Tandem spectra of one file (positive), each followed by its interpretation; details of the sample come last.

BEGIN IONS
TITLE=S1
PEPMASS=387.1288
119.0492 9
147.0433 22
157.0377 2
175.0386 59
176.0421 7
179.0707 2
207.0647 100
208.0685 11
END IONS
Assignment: [M+H]+ of C17H22O10; probably Sinapoylhexoside, COc1cc(C=CC(=O)OC2OC(CO)C(O)C(O)C2O)cc(OC)c1O or a near isomer. (p = 0.78). Elutes at 2.9 min.
Chance of each structure for C17H22O10 [M+H]+: COc1cc(C=CC(=O)OCC2OC(O)C(O)C(O)C2O)cc(OC)c1O: 0.11; Sinapoylhexoside, COc1cc(C=CC(=O)OC2OC(CO)C(O)C(O)C2O)cc(OC)c1O: 0.10; none of these: 0.79
Assigned peaks: m/z 119.0492 C8H7O+; m/z 147.0433 C9H7O2+; m/z 175.0386 C10H7O3+; m/z 207.0647 C11H11O4+

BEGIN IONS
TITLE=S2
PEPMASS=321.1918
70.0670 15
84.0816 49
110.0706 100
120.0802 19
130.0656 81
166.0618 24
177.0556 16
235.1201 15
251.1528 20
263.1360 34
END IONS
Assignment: Likely formula C16H24N4O3 ([M+H]+, ion C16H25N4O3+). Class: Cinnamic acids and derivatives. This scan alone may not settle the call. (p = 0.90). Elutes at 2.9 min.
Chance of each structure for C16H24N4O3 [M+H]+: CN=C(N)NCCCCNC(=O)C=Cc1ccc(O)c(OC)c1 (in silico): 0.18; none of these: 0.82
Assigned peaks: m/z 84.0816 C5H10N+; m/z 110.0706 C5H8N3+; m/z 120.0802 C8H10N+; m/z 130.0656 C9H8N+; m/z 166.0618 C7H8N3O2+; m/z 177.0556 C10H9O3+; m/z 251.1528 C14H21NO3+•

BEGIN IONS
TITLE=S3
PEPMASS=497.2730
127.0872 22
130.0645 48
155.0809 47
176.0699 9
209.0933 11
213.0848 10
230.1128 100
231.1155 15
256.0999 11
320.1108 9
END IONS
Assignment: Likely formula C22H36N6O7 ([M+H]+, ion C22H37N6O7+). Class: Polypeptides. (p = 0.79). Elutes at 2.6 min.
Chance of each structure for C22H36N6O7 [M+H]+: CCC(C)C(NC(=O)C1CCCN1C(=O)CN)C(=O)N1CCCC1C(=O)NC(CC(N)=O)C(=O)O: 0.13; CC(C)CC(NC(=O)C1CCCN1C(=O)CN)C(=O)N1CCCC1C(=O)NC(CC(N)=O)C(=O)O (in silico): 0.09; none of these: 0.78
Assigned peaks: m/z 127.0872 C6H11N2O+; m/z 130.0645 C9H8N+; m/z 155.0809 C7H11N2O2+; m/z 176.0699 C10H10NO2+; m/z 209.0933 C13H11N3+•; m/z 230.1128 C9H16N3O4+

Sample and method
Source given for the study: food metagenome
MS platform: maXis
This injection: material: food; method: C18 reverse phase, positive ESI, maXis Impact HD
Project: GFOP - Food - Plate1-26;28
